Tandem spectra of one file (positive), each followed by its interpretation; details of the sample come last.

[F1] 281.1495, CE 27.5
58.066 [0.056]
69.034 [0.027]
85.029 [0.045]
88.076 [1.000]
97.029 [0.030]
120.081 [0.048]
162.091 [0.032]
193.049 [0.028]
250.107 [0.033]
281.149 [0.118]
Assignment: Ion C14H21N2O4+, likely [M+H]+ of C14H20N2O4; structure open. Class: Carboxylic acids and derivatives.
Peak assignments: 281.149: C14H21N2O4+ (precursor); 120.081: C8H10N+; 88.076: C4H10NO+; 85.029: C4H5O2+; 58.066: C3H8N+

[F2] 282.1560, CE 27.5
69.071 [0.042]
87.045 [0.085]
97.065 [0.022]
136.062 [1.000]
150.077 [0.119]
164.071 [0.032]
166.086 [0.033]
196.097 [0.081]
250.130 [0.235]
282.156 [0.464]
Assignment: Ion C12H20N5O3+, likely [M+H]+ of C12H19N5O3; structure open.
Peak assignments: 282.156: C12H20N5O3+ (precursor); 250.130: C11H16N5O2+; 196.097: C10H14NO3+; 150.077: C6H8N5+; 136.062: C5H6N5+; 87.045: C4H7O2+; 69.071: C5H9+

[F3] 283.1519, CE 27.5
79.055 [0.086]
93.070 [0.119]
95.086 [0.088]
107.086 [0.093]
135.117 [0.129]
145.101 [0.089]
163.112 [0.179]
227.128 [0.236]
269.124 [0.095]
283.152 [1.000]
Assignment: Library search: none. No formula scored well. Low-mass fragments fit 145.101 C11H13+, 107.086 C8H11+, 95.086 C7H11+, 93.070 C7H9+.

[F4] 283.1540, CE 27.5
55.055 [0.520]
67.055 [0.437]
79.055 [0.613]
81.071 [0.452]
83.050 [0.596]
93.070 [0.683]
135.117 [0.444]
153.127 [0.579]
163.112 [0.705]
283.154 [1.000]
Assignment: Ion C15H23O5+, likely [M+H]+ of C15H22O5; structure open.
Peak assignments: 283.154: C15H23O5+ (precursor); 163.112: C11H15O+; 153.127: C10H17O+; 135.117: C10H15+; 93.070: C7H9+; 83.050: C5H7O+; 81.071: C6H9+; 79.055: C6H7+; 67.055: C5H7+; 55.055: C4H7+

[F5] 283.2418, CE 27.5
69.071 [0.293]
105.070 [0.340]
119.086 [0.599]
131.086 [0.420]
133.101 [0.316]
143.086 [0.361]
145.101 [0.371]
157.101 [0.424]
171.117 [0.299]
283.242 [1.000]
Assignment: Tentative composition C21H31+. This spectrum alone may not be enough to confirm it.
Candidates for C21H34O2 [M+H-2H2O]+, with the chance of each: C=CC1CCC2C3C(O)CC4CC(O)CCC4(C)C3CCC12C: 0.10; C=CC1CCC2C3CCC4CC(O)CCC4(C)C3CC(O)C12C: 0.06; other: 0.84
Peak assignments: 283.242: C21H31+ (precursor); 171.117: C13H15+; 157.101: C12H13+; 145.101: C11H13+; 143.086: C11H11+; 133.101: C10H13+; 131.086: C10H11+; 119.086: C9H11+; 105.070: C8H9+; 69.071: C5H9+

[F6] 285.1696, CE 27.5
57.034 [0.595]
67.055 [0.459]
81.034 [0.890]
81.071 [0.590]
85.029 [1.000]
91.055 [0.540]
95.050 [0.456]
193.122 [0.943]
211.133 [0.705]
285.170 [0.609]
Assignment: Ion C15H25O5+, likely [M+H]+ of C15H24O5; structure open. Class: Fatty Acyls.
Candidates for C15H24O5 [M+H]+, with the chance of each: O=C(CCCCCCCc1ccco1)OCC(O)CO (in silico): 0.11; CCC=CCC1C(=O)CCC1CC(=O)OCC(O)CO: 0.10; other: 0.79
Peak assignments: 285.170: C15H25O5+ (precursor); 211.133: C12H19O3+; 193.122: C12H17O2+; 95.050: C6H7O+; 91.055: C7H7+; 85.029: C4H5O2+; 81.071: C6H9+; 81.034: C5H5O+; 67.055: C5H7+; 57.034: C3H5O+

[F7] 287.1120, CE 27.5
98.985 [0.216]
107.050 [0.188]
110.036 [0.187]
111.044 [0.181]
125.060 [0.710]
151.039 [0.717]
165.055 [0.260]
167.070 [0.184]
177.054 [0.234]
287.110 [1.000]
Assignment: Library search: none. No formula scored well. Mass differences fit C6H10O5 to 125.060, C6H12O6 to 107.050. Low-mass fragments fit 151.039 C8H7O3+, 125.060 C7H9O2+, 111.044 C6H7O2+, 107.050 C7H7O+.

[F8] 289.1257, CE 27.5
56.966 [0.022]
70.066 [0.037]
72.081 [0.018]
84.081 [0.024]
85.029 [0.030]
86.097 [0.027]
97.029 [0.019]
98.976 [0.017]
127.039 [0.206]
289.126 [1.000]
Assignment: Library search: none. No formula scored well. Low-mass fragments fit 97.029 C5H5O2+, 85.029 C4H5O2+, 84.081 C5H10N+, 72.081 C4H10N+.

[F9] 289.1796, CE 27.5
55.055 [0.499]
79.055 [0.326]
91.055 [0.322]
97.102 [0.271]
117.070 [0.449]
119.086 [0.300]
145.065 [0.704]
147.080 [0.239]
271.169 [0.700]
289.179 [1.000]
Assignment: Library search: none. No formula scored well. Mass differences fit H2O to 271.169. Low-mass fragments fit 147.080 C10H11O+, 145.065 C10H9O+, 119.086 C9H11+, 117.070 C9H9+, 97.102 C7H13+, 91.055 C7H7+.

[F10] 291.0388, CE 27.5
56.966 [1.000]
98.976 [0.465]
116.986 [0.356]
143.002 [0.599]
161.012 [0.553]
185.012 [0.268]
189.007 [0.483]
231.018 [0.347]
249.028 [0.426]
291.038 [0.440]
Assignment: Reads as calcium adduct ion (CaC9H15O8+).

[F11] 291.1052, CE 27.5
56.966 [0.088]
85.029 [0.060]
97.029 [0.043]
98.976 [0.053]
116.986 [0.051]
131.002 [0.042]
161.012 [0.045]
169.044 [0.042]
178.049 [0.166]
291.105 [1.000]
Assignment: Reads as calcium adduct ion (CaC10H23N2O3S+).

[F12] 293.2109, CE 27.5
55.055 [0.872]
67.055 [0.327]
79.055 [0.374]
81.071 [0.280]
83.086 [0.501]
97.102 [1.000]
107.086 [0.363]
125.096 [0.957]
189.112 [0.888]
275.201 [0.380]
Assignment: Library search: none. No formula scored well. Mass differences fit H2O to 275.201. Low-mass fragments fit 125.096 C8H13O+, 107.086 C8H11+, 97.102 C7H13+, 83.086 C6H11+, 81.071 C6H9+.

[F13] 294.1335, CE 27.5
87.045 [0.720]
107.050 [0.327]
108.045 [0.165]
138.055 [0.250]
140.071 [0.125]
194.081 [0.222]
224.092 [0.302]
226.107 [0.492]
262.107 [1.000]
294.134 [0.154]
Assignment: Ion C15H20NO5+, likely [M+H]+ of C15H19NO5; structure open.
Peak assignments: 294.134: C15H20NO5+ (precursor); 262.107: C14H16NO4+; 226.107: C11H16NO4+; 224.092: C11H14NO4+; 194.081: C10H12NO3+; 140.071: C7H10NO2+; 138.055: C7H8NO2+; 108.045: C6H6NO+; 107.050: C7H7O+; 87.045: C4H7O2+

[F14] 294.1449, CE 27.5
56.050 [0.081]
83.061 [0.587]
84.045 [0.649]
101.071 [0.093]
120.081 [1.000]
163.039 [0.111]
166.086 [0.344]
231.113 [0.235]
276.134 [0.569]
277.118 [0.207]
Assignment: Tentatively Gln-Phe, NC(=O)CCC(N)C(=O)NC(Cc1ccccc1)C(=O)O or a related isomer (C14H19N3O4, [M+H]+). Class: Carboxylic acids and derivatives.
Candidates for C14H19N3O4 [M+H]+, with the chance of each: Gln-Phe, NC(=O)CCC(N)C(=O)NC(Cc1ccccc1)C(=O)O: 0.69; other: 0.31
Peak assignments: 276.134: C14H18N3O3+; 231.113: C13H15N2O2+; 166.086: C9H12NO2+; 163.039: C9H7O3+; 120.081: C8H10N+; 101.071: C4H9N2O+; 84.045: C4H6NO+; 83.061: C4H7N2+; 56.050: C3H6N+

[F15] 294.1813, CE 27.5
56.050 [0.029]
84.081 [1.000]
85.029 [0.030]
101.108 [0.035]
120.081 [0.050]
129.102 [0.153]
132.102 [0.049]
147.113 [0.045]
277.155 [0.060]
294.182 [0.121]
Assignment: Tentatively Lysylphenylalanine, NCCCCC(N)C(=O)NC(Cc1ccccc1)C(=O)O or a related isomer (C15H23N3O3, [M+H]+). Class: Carboxylic acids and derivatives.
Candidates for C15H23N3O3 [M+H]+, with the chance of each: Lysylphenylalanine, NCCCCC(N)C(=O)NC(Cc1ccccc1)C(=O)O: 0.58; phenylalanyllysine, NCCCCC(NC(=O)C(N)Cc1ccccc1)C(=O)O: 0.06; other: 0.36
Peak assignments: 294.182: C15H24N3O3+ (precursor); 277.155: C15H21N2O3+; 147.113: C6H15N2O2+; 132.102: C6H14NO2+; 129.102: C6H13N2O+; 120.081: C8H10N+; 84.081: C5H10N+

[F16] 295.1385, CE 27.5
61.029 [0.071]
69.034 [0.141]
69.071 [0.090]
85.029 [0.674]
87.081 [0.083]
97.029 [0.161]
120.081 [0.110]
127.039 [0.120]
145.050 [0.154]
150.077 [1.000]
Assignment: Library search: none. No formula scored well. Low-mass fragments fit 150.077 C6H8N5+, 145.050 C6H9O4+, 120.081 C8H10N+, 97.029 C5H5O2+, 85.029 C4H5O2+.

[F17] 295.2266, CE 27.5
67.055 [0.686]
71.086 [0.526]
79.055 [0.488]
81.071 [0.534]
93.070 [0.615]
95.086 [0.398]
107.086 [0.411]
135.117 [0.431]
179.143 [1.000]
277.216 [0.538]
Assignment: Tentatively the lipid FA 18:3;O (C18H30O3, [M+H]+).
Peak assignments: 277.216: C18H29O2+; 179.143: C12H19O+; 135.117: C10H15+; 107.086: C8H11+; 95.086: C7H11+; 93.070: C7H9+; 81.071: C6H9+; 79.055: C6H7+; 71.086: C5H11+; 67.055: C5H7+

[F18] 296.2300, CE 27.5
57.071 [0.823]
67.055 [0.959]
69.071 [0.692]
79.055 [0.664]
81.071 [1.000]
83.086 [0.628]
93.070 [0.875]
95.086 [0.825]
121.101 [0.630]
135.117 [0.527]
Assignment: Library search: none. No formula scored well. Low-mass fragments fit 95.086 C7H11+, 93.070 C7H9+.

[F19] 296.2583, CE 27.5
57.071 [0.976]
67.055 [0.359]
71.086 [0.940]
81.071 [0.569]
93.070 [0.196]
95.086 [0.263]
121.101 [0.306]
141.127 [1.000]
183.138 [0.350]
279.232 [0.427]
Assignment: Ion C18H34NO2+, likely [M+NH4]+ of C18H30O2; structure open.
Peak assignments: 279.232: C18H31O2+; 183.138: C11H19O2+; 141.127: C9H17O+; 121.101: C9H13+; 95.086: C7H11+; 93.070: C7H9+; 81.071: C6H9+; 71.086: C5H11+; 67.055: C5H7+; 57.071: C4H9+

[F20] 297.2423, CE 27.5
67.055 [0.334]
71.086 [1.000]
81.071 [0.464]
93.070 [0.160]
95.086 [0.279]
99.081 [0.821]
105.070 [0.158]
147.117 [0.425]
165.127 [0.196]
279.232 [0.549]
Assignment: Tentatively the lipid FA 18:2;O (C18H32O3, [M+H]+).
Peak assignments: 279.232: C18H31O2+; 165.127: C11H17O+; 147.117: C11H15+; 105.070: C8H9+; 99.081: C6H11O+; 95.086: C7H11+; 93.070: C7H9+; 81.071: C6H9+; 71.086: C5H11+; 67.055: C5H7+

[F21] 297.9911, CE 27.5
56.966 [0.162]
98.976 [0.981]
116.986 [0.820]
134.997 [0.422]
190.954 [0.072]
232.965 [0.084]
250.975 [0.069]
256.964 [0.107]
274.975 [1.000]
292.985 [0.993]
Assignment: Likely inorganic or metal-containing ion.

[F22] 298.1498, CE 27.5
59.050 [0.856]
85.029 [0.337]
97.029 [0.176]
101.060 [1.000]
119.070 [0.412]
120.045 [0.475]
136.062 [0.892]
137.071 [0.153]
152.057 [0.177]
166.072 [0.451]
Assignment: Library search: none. No formula scored well. Low-mass fragments fit 166.072 C6H8N5O+, 137.071 C7H9N2O+, 136.062 C5H6N5+, 119.070 C5H11O3+, 101.060 C5H9O2+, 97.029 C5H5O2+, 85.029 C4H5O2+.

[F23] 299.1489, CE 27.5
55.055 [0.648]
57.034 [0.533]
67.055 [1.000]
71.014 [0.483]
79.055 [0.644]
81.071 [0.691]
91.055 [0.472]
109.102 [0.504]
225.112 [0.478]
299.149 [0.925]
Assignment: Ion C15H23O6+, likely [M+H]+ of C15H22O6; structure open.
Peak assignments: 299.149: C15H23O6+ (precursor); 225.112: C12H17O4+; 109.102: C8H13+; 91.055: C7H7+; 81.071: C6H9+; 79.055: C6H7+; 71.014: C3H3O2+; 67.055: C5H7+; 57.034: C3H5O+; 55.055: C4H7+

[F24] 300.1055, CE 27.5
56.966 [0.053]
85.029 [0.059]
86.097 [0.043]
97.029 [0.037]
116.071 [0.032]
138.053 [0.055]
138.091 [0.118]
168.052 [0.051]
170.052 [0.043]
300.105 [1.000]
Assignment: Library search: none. No formula scored well. Mass differences fit C6H10O5 to 138.053. Low-mass fragments fit 138.091 C8H12NO+, 116.071 C5H10NO2+, 97.029 C5H5O2+, 86.097 C5H12N+, 85.029 C4H5O2+.

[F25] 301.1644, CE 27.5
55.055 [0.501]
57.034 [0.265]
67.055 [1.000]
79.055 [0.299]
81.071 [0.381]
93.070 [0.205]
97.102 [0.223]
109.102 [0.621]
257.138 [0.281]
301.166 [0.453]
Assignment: [M+H]+ of C15H24O6; best candidate, uncertain: bis(oxiran-2-ylmethyl) nonanedioate, O=C(CCCCCCCC(=O)OCC1CO1)OCC1CO1.
Candidates for C15H24O6 [M+H]+, with the chance of each: bis(oxiran-2-ylmethyl) nonanedioate, O=C(CCCCCCCC(=O)OCC1CO1)OCC1CO1: 0.51; other: 0.49
Peak assignments: 301.166: C15H25O6+ (precursor); 257.138: C13H21O5+; 109.102: C8H13+; 97.102: C7H13+; 93.070: C7H9+; 81.071: C6H9+; 79.055: C6H7+; 67.055: C5H7+; 57.034: C3H5O+; 55.055: C4H7+

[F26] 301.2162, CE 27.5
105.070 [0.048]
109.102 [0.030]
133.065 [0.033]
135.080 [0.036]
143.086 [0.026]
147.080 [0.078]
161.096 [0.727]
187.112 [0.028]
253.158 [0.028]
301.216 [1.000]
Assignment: Tentatively Spruceanol, C=Cc1c(C)c(O)cc2c1CCC1C2(C)CCC(O)C1(C)C or a related isomer (C20H28O2, [M+H]+).
Candidates for C20H28O2 [M+H]+, with the chance of each: Spruceanol, C=Cc1c(C)c(O)cc2c1CCC1C2(C)CCC(O)C1(C)C: 0.40; C=CC12C=C(C)C(=O)C=C1C1(C)CCC(O)C(C)(C)C1CC2: 0.09; CCc1cc2c(cc1O)CCC1C2CCC2(C)C(O)CCC12: 0.05; CCC1(O)CCC2C3CCC4=CC(=O)CCC4=C3CCC21C: 0.04; CCc1cc2c(cc1O)CCC1C2CCC2(C)CC(O)CC12: 0.03; other: 0.39
Peak assignments: 301.216: C20H29O2+ (precursor); 161.096: C11H13O+; 147.080: C10H11O+; 135.080: C9H11O+; 133.065: C9H9O+; 109.102: C8H13+; 105.070: C8H9+

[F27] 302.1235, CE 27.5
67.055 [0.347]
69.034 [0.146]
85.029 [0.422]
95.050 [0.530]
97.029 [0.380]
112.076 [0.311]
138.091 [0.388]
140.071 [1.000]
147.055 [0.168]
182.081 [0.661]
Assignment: Ion C13H20NO7+, likely [M+H]+ of C13H19NO7; structure open.
Candidates for C13H19NO7 [M+H]+, with the chance of each: CCC1=C(C)C(=O)N(C2OC(CO)C(O)C(O)C2O)C1=O: 0.39; other: 0.61
Peak assignments: 182.081: C9H12NO3+; 140.071: C7H10NO2+; 138.091: C8H12NO+; 112.076: C6H10NO+; 97.029: C5H5O2+; 95.050: C6H7O+; 85.029: C4H5O2+; 69.034: C4H5O+; 67.055: C5H7+

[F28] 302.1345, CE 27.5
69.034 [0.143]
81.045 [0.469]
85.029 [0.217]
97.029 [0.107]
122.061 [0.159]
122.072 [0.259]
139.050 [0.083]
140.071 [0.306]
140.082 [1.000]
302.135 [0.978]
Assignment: Ion C12H20N3O6+, likely [M+H]+ of C12H19N3O6; structure open.
Peak assignments: 302.135: C12H20N3O6+ (precursor); 140.082: C6H10N3O+; 140.071: C7H10NO2+; 139.050: C6H7N2O2+; 122.072: C6H8N3+; 122.061: C7H8NO+; 97.029: C5H5O2+; 85.029: C4H5O2+; 81.045: C4H5N2+; 69.034: C4H5O+

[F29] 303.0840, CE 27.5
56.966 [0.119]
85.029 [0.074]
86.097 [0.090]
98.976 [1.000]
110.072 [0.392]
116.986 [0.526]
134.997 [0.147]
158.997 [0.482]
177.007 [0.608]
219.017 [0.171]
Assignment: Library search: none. No formula scored well. Low-mass fragments fit 110.072 C5H8N3+, 86.097 C5H12N+, 85.029 C4H5O2+.

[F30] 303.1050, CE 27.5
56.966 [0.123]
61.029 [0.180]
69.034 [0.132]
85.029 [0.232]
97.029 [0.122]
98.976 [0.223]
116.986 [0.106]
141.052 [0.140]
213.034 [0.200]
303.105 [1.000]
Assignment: Ion C11H20NaO8+, likely [M+Na]+ of C11H20O8; structure open.

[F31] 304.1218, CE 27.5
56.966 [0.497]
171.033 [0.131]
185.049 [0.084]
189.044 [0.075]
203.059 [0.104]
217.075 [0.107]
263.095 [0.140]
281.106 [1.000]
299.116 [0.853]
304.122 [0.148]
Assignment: Reads as calcium adduct ion (CaC15H22NO3+).

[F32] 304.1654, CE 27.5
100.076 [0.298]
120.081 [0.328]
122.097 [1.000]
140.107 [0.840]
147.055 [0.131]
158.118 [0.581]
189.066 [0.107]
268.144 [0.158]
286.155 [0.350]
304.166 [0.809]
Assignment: Likely O=c1c2ccccc2ncn1CC(O)CC1NCCCC1O (C16H21N3O3, [M+H]+). Class: Diazanaphthalenes.
Candidates for C16H21N3O3 [M+H]+, with the chance of each: O=c1c2ccccc2ncn1CC(O)CC1NCCCC1O: 0.79; other: 0.21
Peak assignments: 304.166: C16H22N3O3+ (precursor); 286.155: C16H20N3O2+; 268.144: C16H18N3O+; 189.066: C10H9N2O2+; 158.118: C8H16NO2+; 147.055: C8H7N2O+; 140.107: C8H14NO+; 122.097: C8H12N+; 120.081: C8H10N+; 100.076: C5H10NO+

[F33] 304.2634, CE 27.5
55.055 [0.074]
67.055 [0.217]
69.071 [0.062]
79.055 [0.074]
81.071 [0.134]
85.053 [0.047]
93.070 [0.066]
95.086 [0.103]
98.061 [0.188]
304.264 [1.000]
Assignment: Tentative composition C20H34NO+.
Candidates for C20H33NO [M+H]+, with the chance of each: CCC=CCC=CCC=CCCCCCCCC1=NCCO1 (in silico): 0.12; other: 0.88
Peak assignments: 304.264: C20H34NO+ (precursor); 98.061: C5H8NO+; 95.086: C7H11+; 93.070: C7H9+; 81.071: C6H9+; 79.055: C6H7+; 69.071: C5H9+; 67.055: C5H7+; 55.055: C4H7+

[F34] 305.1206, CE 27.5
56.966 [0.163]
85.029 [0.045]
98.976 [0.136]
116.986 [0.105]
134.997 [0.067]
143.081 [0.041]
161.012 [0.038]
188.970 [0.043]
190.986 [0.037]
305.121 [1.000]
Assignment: Reads as calcium adduct ion (CaC11H25N2O3S+).

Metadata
Study organism: Hydrangea macrophylla
Acquired on: Q Exactive
Study: Reference metabolome of Hydrangea macrophylla, several tissues, redundant spectra removed
